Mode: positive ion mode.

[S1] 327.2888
minor [up to 15%]: 311.3041	299.2195	281.2470 [C18H33O2+ loss of C2H6O]	266.2692	263.2341	253.2507 [C17H33O+ loss of C3H6O2]	248.2455	210.2009	151.1092	147.1175	147.0159	133.1026	111.1157 [C8H15+]	109.1008 [C8H13+]	97.1019	83.0850 [C6H11+]
major [over 15%]: 327.2915 [C20H39O3+ (precursor)]	325.3285	300.2645	299.2559 [C18H35O3+ loss of C2H4]	141.1258	123.1169 [C9H15+]
Annotation: Best ion formula, uncertain: C20H39O3+. Confidence 0.84. RT 618 s.
Ranked candidates for C20H38O3 [M+H]+: 7% ethyl 8-(3-octyloxiran-2-yl)octanoate, CCCCCCCCC1OC1CCCCCCCC(=O)OCC | 5% ethyl 3-oxooctadecanoate, CCCCCCCCCCCCCCCC(=O)CC(=O)OCC | 4% ethyl 8-oxooctadecanoate, CCCCCCCCCCC(=O)CCCCCCC(=O)OCC | 3% ethyl 10-oxooctadecanoate, CCCCCCCCC(=O)CCCCCCCCC(=O)OCC | 81% other

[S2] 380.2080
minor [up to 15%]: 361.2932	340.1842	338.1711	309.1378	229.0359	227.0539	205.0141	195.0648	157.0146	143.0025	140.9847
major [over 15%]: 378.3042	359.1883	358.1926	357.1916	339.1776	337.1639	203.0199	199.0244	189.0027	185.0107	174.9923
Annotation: Likely metal adduct ion. Confidence 0.67. RT 617 s.

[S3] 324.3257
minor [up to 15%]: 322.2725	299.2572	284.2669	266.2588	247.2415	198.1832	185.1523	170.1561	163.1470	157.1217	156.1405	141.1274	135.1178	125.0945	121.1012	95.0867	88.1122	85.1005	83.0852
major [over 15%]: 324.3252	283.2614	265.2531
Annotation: Low-mass fragments fit 141.1274 C9H17O+, 121.1012 C9H13+, 88.1122 C5H14N+, 85.1005 C6H13+, 83.0852 C6H11+. RT 617 s.

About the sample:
Organism or sample type: Mus musculus
Acquired on: Bruker impact HD (Q-TOF)
Preparation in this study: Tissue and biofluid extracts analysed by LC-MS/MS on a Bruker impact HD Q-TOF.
This injection: treatment: saline (vehicle control); time: embryonic day 17.5; material: feces
Dataset: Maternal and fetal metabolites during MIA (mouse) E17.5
